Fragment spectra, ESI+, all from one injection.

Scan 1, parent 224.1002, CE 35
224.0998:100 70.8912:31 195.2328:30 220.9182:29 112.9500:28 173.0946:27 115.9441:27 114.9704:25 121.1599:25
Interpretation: Ion formula probably C8H15N3NaO3+. Another ion of the same compound would help confirm this. Some main peaks are unassigned, so the spectrum may be mixed. It comes off at 3.3 min.

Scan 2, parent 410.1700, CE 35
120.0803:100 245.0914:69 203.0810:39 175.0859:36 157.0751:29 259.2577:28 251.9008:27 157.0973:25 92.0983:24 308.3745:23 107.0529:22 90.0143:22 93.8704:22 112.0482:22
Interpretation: Tentative formulas, best first: C22H24N3O5+ 0.14. It comes off at 3.3 min.

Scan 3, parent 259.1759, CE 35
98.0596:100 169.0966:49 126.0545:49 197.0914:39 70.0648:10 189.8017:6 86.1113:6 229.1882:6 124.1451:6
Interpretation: Ion formula probably C11H23N4O3+. Class: Carboxylic acids and derivatives. It comes off at 3.3 min.
Peak assignments: 70.0648 C4H8N+; 98.0596 C5H8NO+; 126.0545 C6H8NO2+; 169.0966 C8H13N2O2+ (loss of C3H10N2O)

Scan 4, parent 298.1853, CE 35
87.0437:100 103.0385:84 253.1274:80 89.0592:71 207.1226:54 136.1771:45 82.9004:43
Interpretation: Ion C12H28NO7+, likely [M+NH4]+ of C12H24O7; structure open. It comes off at 3.3 min.
Peak assignments: 87.0437 C4H7O2+; 89.0592 C4H9O2+; 103.0385 C4H7O3+; 207.1226 C9H19O5+ (loss of C3H9NO2); 253.1274 C10H21O7+ (loss of C2H7N)

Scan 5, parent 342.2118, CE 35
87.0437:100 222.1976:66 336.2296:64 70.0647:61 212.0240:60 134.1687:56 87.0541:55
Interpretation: Ion formula probably C14H32NO8+. This scan alone may not settle the call. Some main peaks are unassigned, so the spectrum may be mixed. It comes off at 3.3 min.

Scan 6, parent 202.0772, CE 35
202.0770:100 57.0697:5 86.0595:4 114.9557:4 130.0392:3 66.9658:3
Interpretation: Likely inorganic or metal-containing ion. This scan alone may not settle the call. The spectrum may be mixed. It comes off at 3.3 min.

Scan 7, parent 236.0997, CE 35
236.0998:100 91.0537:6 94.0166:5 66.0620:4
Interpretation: Ion formula probably C9H15N3NaO3+. This scan alone may not settle the call. It comes off at 3.3 min.
Peak assignments: 91.0537 C7H7+; 94.0166 C4H2N2O+•; 236.0998 precursor

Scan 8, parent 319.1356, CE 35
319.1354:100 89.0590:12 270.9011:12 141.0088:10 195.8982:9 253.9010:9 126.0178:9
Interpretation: Ion formula C12H24NaO8+; adduct and structure open. Another ion of the same compound would help confirm this. It comes off at 3.4 min.

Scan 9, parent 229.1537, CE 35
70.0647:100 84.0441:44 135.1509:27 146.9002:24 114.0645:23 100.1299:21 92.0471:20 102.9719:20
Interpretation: Ion formula probably C11H21N2O3+. This scan alone may not settle the call. It comes off at 3.4 min.
Peak assignments: 70.0647 C4H8N+; 84.0441 C4H6NO+

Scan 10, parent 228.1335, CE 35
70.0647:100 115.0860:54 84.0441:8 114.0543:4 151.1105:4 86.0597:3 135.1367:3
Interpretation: Tentatively 1-[2-(propanoylamino)acetyl]pyrrolidine-2-carboxamide, CCC(=O)NCC(=O)N1CCCC1C(N)=O or a related isomer (C10H17N3O3, [M+H]+). Class: Carboxylic acids and derivatives. It comes off at 3.4 min.
Ranked candidates for C10H17N3O3 [M+H]+: 1-[2-(propanoylamino)acetyl]pyrrolidine-2-carboxamide, CCC(=O)NCC(=O)N1CCCC1C(N)=O, p=0.51; something else, p=0.49
Peak assignments: 70.0647 C4H8N+; 84.0441 C4H6NO+; 115.0860 C5H11N2O+

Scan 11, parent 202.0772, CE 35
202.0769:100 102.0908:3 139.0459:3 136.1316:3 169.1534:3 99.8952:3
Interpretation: Likely inorganic or metal-containing ion. This scan alone may not settle the call. It comes off at 3.4 min.

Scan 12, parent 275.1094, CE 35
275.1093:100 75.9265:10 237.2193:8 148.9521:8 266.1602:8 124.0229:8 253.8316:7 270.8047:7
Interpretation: Ion formula probably C10H20NaO7+. This scan alone may not settle the call. It comes off at 3.4 min.

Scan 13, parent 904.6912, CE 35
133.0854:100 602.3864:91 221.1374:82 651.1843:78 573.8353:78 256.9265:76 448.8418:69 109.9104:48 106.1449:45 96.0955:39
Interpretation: Ion formula probably C46H98NO15+. This scan alone may not settle the call. Some main peaks are unassigned, so the spectrum may be mixed. It comes off at 3.4 min.

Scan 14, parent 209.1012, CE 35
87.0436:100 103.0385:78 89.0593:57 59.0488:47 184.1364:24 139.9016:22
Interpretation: Ion formula probably C8H17O6+. It comes off at 3.4 min.
Peak assignments: 59.0488 C3H7O+; 87.0436 C4H7O2+; 89.0593 C4H9O2+; 103.0385 C4H7O3+

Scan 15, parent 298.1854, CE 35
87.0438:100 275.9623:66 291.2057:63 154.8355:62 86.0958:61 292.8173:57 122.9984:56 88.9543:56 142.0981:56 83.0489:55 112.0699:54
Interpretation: Ion formula C12H28NO7+; adduct and structure open. This scan alone may not settle the call. Some main peaks are unassigned, so the spectrum may be mixed. It comes off at 3.4 min.

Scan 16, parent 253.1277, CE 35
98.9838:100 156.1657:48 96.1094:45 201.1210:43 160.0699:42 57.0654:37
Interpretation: Ion formula C10H21O7+; adduct and structure open. This scan alone may not settle the call. Some main peaks are unassigned, so the spectrum may be mixed. It comes off at 3.5 min.

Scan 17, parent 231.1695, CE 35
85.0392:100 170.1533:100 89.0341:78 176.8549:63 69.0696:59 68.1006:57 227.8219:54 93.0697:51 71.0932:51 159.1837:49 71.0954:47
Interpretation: Ion formula probably C11H23N2O3+. This scan alone may not settle the call. The spectrum may be mixed. It comes off at 3.5 min.
Peak assignments: 69.0696 C5H9+; 85.0392 C3H5N2O+; 89.0341 C2H5N2O2+; 93.0697 C7H9+; 170.1533 C10H20NO+ (loss of CH3NO2)

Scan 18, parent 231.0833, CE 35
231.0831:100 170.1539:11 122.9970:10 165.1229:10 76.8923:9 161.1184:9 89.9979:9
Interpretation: Ion formula probably C8H16NaO6+. Another ion of the same compound would help confirm this. It comes off at 3.5 min.

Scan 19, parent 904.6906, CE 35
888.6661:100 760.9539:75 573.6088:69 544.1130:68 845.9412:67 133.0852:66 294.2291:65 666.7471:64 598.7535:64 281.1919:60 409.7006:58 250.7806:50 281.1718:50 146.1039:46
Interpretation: Ion formula probably C46H98NO15+. This scan alone may not settle the call. Some main peaks are unassigned, so the spectrum may be mixed. It comes off at 3.5 min.

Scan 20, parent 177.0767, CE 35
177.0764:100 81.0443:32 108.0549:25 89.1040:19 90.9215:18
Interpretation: Ion C8H9N4O+, likely [M+H]+ of C8H8N4O; structure open. It comes off at 3.5 min.
Ranked candidates for C8H8N4O [M+H]+: 3-(3-methyl-1,2-oxazol-5-yl)pyrazin-2-amine, Cc1cc(-c2nccnc2N)on1, p=0.06; 1-(1-methylimidazol-4-yl)pyrazole-4-carbaldehyde, Cn1cnc(-n2cc(C=O)cn2)c1, p=0.03; 2-(1-methylimidazol-4-yl)-1H-pyrimidin-6-one, Cn1cnc(-c2nccc(=O)[nH]2)c1, p=0.03; something else, p=0.88
Peak assignments: 81.0443 C4H5N2+ (loss of C4H4N2O); 108.0549 C5H6N3+ (loss of C3H3NO); 177.0764 precursor

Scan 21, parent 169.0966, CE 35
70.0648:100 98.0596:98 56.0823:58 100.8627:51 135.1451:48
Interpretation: Ion C8H13N2O2+, likely [M+H]+ of C8H12N2O2; structure open. It comes off at 3.5 min.
Peak assignments: 70.0648 C4H8N+ (loss of C4H5NO2); 98.0596 C5H8NO+ (loss of C3H5NO)

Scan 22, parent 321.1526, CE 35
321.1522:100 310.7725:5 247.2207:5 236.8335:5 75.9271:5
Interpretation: Ion formula C13H22N4NaO4+; adduct and structure open. Another ion of the same compound would help confirm this. It comes off at 3.5 min.

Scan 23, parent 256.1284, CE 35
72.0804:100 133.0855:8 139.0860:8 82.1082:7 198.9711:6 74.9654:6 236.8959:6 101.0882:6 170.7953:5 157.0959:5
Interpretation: Ion formula probably C11H18N3O4+. It comes off at 3.5 min.
Peak assignments: 72.0804 C4H10N+; 133.0855 C6H13O3+; 139.0860 C7H11N2O+; 157.0959 C7H13N2O2+ (loss of C4H5NO2)

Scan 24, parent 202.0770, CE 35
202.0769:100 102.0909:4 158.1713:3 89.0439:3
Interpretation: Likely inorganic or metal-containing ion. This scan alone may not settle the call. It comes off at 3.5 min.

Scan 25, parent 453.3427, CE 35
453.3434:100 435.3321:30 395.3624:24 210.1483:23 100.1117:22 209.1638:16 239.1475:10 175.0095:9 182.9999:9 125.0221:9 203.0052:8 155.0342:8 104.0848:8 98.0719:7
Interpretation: Ion formula C24H45N4O4+; adduct and structure open. Class: Lactams. This scan alone may not settle the call. It comes off at 3.5 min.
Peak assignments: 100.1117 C6H14N+; 125.0221 C6H5O3+; 209.1638 C12H21N2O+; 210.1483 C12H20NO2+; 435.3321 C24H43N4O3+ (loss of H2O); 453.3434 precursor

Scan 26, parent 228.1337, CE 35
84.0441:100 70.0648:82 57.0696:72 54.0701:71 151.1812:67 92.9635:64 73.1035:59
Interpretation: Ion formula C10H18N3O3+; adduct and structure open. This scan alone may not settle the call. The spectrum may be mixed. It comes off at 3.5 min.

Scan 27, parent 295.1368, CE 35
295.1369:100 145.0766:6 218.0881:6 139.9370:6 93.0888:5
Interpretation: Ion formula C11H20N4NaO4+; adduct and structure open. Another ion of the same compound would help confirm this. It comes off at 3.5 min.

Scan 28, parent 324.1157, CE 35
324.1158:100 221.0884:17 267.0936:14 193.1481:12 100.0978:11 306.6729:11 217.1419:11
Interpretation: Tentatively Glypromate, NCC(=O)N1CCCC1C(=O)NC(CCC(=O)O)C(=O)O or a related isomer (C12H19N3O6, [M+Na]+). It comes off at 3.5 min.
Ranked candidates for C12H19N3O6 [M+Na]+: Glypromate, NCC(=O)N1CCCC1C(=O)NC(CCC(=O)O)C(=O)O, p=0.52; something else, p=0.48
Peak assignments: 221.0884 C9H14N2NaO3+; 267.0936 C10H16N2NaO5+ (loss of C2H3NO); 324.1158 precursor

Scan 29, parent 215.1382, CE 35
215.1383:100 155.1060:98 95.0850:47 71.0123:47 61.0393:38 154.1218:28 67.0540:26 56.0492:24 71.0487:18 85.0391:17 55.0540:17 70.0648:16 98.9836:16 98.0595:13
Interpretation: Tentatively Dethiobiotin, CC1NC(=O)NC1CCCCCC(=O)O (C10H18N2O3, [M+H]+). It comes off at 3.5 min.
Ranked candidates for C10H18N2O3 [M+H]+: Dethiobiotin, CC1NC(=O)NC1CCCCCC(=O)O, p=0.56; something else, p=0.44
Peak assignments: 55.0540 C4H7+; 56.0492 C3H6N+; 67.0540 C5H7+; 70.0648 C4H8N+; 71.0123 C3H3O2+; 71.0487 C4H7O+; 85.0391 C3H5N2O+; 95.0850 C7H11+; 98.0595 C5H8NO+; 154.1218 C9H16NO+ (loss of CH3NO2); 155.1060 C9H15O2+ (loss of CH4N2O); 215.1383 precursor

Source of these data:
Sample origin: Homo sapiens
Acquired on: Obitrap ID-X Tribrid
Study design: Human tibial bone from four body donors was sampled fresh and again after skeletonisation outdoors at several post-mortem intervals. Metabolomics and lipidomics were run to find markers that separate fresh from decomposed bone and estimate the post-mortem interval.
Run details: decomposition stage: Fresh; method: HILIC, positive ESI, metabolomics; time: 2-10 days (fresh, pre-placement); clinical group: deceased body donor; material: tibial bone
Dataset: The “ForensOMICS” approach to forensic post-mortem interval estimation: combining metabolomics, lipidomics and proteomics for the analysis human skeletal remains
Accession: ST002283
